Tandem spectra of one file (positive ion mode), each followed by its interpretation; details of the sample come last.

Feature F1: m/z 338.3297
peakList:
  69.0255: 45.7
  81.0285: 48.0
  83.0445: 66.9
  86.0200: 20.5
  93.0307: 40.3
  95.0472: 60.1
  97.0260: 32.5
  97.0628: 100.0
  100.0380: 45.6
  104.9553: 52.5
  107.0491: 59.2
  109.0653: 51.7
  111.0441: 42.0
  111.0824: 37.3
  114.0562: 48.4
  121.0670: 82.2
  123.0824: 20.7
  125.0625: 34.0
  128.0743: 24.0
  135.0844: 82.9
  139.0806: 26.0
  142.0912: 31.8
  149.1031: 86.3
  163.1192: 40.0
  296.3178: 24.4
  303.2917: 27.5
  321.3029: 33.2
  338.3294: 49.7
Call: Losses from the precursor: NH3 to 321.3029, H2O + NH3 to 303.2917, C2H2O to 296.3178. Retention 6.7 min.

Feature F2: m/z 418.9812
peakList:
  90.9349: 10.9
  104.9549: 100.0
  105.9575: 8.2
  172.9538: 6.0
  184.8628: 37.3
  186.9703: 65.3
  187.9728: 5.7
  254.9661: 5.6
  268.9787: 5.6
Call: Likely inorganic or metal-containing ion. Retention 6.4 min.

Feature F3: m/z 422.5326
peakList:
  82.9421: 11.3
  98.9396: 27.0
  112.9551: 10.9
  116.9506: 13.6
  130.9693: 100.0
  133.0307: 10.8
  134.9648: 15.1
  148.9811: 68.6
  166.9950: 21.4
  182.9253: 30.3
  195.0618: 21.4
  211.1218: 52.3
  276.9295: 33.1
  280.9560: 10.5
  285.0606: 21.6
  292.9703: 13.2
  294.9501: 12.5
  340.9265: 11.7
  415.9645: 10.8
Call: Likely inorganic or metal-containing ion. Retention 3.0 min.

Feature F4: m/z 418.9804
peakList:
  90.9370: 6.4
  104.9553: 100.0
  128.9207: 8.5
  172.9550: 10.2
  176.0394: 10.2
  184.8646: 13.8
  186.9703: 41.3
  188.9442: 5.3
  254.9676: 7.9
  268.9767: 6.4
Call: Likely inorganic or metal-containing ion. Retention 6.1 min.

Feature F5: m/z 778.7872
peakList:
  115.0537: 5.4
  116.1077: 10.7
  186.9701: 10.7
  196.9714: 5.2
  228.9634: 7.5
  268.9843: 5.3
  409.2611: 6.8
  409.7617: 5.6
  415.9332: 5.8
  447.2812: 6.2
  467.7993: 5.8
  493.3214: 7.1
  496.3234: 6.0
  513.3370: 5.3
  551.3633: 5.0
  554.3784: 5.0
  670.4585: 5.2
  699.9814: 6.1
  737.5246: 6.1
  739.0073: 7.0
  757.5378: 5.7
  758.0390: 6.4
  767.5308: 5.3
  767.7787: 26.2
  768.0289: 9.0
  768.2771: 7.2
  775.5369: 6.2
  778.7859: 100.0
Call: Not annotated. Retention 8.2 min.

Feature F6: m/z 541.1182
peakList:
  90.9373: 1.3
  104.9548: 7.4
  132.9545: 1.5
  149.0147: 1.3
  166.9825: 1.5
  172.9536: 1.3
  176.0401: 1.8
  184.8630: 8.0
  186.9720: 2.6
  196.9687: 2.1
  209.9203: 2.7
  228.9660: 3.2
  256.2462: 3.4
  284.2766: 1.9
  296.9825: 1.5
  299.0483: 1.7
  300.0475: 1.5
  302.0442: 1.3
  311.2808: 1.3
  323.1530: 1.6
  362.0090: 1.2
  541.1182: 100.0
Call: Likely inorganic or metal-containing ion. This scan alone may not settle the call. Retention 7.8 min.

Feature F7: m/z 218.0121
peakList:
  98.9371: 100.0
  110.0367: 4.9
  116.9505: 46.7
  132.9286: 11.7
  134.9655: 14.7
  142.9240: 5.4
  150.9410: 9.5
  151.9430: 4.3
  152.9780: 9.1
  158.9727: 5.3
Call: Likely inorganic or metal-containing ion. Retention 3.1 min.

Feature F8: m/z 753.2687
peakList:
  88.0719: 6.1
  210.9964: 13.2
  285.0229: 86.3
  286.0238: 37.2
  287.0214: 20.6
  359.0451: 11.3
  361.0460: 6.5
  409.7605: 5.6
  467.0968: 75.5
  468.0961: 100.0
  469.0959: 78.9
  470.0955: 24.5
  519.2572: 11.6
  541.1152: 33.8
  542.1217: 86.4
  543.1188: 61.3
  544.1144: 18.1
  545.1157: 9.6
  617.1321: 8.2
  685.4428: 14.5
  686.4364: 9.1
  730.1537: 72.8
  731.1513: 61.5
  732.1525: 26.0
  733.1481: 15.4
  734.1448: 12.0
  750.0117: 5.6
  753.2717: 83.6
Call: Tentative formulas, best first: C29H45N4O19+ (73% of fragment height). Retention 6.9 min.

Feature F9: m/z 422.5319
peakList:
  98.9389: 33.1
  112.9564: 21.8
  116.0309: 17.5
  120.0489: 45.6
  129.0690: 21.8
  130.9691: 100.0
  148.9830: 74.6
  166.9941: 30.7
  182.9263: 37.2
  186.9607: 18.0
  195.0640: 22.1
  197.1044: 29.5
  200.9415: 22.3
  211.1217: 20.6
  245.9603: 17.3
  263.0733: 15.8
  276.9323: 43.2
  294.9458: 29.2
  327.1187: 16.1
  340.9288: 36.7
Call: Likely inorganic or metal-containing ion. Retention 3.7 min.

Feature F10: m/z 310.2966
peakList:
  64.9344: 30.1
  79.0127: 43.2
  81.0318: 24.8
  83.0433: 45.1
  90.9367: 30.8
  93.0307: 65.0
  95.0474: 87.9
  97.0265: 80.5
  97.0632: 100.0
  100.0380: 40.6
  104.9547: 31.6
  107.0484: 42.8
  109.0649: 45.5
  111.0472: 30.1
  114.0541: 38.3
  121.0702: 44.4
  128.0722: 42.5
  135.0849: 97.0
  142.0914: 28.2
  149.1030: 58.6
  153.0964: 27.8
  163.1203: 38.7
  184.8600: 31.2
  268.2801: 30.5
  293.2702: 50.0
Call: Losses from the precursor: NH3 to 293.2702. Retention 6.3 min.

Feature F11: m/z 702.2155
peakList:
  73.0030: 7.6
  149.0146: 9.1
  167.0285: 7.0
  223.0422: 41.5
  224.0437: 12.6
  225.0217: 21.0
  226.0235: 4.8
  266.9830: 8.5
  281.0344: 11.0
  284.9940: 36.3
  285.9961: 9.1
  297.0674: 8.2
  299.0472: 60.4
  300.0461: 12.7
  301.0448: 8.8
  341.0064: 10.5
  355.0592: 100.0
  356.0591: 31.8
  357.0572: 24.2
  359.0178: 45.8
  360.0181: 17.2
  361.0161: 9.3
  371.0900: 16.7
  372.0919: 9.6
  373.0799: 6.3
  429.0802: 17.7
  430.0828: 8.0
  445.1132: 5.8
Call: Tentative formulas, best first: C32H36N3O15+ (97% of fragment height). Retention 6.8 min.

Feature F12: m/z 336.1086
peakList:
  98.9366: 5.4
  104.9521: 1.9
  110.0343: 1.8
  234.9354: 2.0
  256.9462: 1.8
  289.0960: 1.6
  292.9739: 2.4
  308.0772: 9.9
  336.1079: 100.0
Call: Losses from the precursor: C2H4 to 308.0772. Retention 4.5 min.

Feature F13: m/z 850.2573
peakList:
  149.0139: 8.6
  184.8604: 7.1
  186.9693: 15.2
  223.0400: 15.9
  239.0710: 7.6  # C15H11O3+
  281.0352: 10.1  # C5H13O13+
  284.9954: 23.5  # C6H7NO12+•
  297.0661: 9.5
  299.0481: 47.5
  300.0470: 15.5  # C12H12O9+•
  341.0109: 8.6
  355.0598: 90.4
  356.0588: 35.5  # C11H16O13+•
  357.0573: 16.7
  359.0197: 36.0
  371.0936: 29.8
  372.0923: 8.9  # C15H18NO10+
  373.0814: 9.6
  429.0829: 17.2  # C21H17O10+
  430.0827: 16.0  # C13H20NO15+
  685.4368: 100.0
  686.4423: 27.7
  687.4453: 12.1
  753.2631: 8.6
  767.7789: 11.4
  768.2805: 9.9
  848.3372: 15.0
  848.5851: 14.6
Call: Best ion formula, uncertain: C42H44NO18+. Another ion of the same compound would help confirm this. Retention 7.7 min.

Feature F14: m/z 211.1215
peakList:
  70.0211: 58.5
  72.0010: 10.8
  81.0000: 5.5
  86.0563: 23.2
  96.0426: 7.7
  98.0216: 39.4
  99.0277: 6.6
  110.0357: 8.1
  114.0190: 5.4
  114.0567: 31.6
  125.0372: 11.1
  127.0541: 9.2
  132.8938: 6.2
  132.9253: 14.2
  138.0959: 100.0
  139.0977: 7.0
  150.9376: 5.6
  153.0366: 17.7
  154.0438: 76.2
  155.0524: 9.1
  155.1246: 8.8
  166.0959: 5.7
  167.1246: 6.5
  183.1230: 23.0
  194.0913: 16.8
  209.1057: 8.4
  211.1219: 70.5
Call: Unassigned. Retention 2.6 min.

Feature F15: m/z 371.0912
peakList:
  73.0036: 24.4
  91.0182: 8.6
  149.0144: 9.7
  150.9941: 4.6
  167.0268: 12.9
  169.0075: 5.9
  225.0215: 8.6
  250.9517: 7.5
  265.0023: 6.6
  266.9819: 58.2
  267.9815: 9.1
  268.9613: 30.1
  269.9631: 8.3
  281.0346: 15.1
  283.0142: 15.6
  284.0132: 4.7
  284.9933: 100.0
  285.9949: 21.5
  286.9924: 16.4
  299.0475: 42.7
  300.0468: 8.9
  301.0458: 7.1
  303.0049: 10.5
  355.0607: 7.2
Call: Likely iron adduct ion: FeC14H23N2O6+. This scan alone may not settle the call. Retention 6.2 min.

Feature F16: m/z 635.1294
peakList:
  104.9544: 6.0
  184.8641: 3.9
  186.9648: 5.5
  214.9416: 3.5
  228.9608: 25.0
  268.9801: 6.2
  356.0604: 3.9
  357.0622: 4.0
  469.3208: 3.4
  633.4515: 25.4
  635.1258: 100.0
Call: Likely inorganic or metal-containing ion. Retention 6.0 min.

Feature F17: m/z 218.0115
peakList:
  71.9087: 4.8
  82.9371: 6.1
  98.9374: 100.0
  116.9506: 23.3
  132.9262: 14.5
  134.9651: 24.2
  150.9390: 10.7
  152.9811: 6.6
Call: Likely inorganic or metal-containing ion. Retention 3.6 min.

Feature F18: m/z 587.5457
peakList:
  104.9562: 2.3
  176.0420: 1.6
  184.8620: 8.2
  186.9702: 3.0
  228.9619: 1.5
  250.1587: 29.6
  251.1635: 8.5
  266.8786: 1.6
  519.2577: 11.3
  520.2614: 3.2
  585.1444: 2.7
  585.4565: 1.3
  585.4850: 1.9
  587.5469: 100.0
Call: Likely inorganic or metal-containing ion. This scan alone may not settle the call. Retention 7.0 min.

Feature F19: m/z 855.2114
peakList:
  73.0032: 1.5
  184.8624: 1.8
  186.9690: 3.7
  223.0433: 2.4  # C5H12NaO8+
  225.0364: 1.9  # C8H10NaO6+
  268.9792: 1.9
  281.0341: 1.5  # C5H13O13+
  299.0467: 2.4
  301.0469: 2.1  # C17H10NaO4+
  355.0574: 9.6  # C20H12NaO5+
  356.0559: 3.6
  357.0568: 6.6  # C16H14NaO8+
  358.0611: 1.8
  359.0198: 2.6
  359.0575: 1.5  # C12H16NaO11+
  360.0174: 2.9
  371.0908: 1.8
  429.0844: 1.7  # C12H22NaO15+
  687.4432: 1.7
  721.1837: 3.0
  722.1862: 1.5  # C36H34O16+•
  753.5212: 1.8
  768.0359: 2.9
  768.2855: 1.7
  793.3032: 1.6
  815.5695: 1.6
  852.0825: 2.6
  855.2128: 100.0  # C42H40NaO18+ (precursor)
Call: Best ion formula, uncertain: C42H40NaO18+. Retention 7.5 min.

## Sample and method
Acquired on: impact HD
Sample: run type: blank
Data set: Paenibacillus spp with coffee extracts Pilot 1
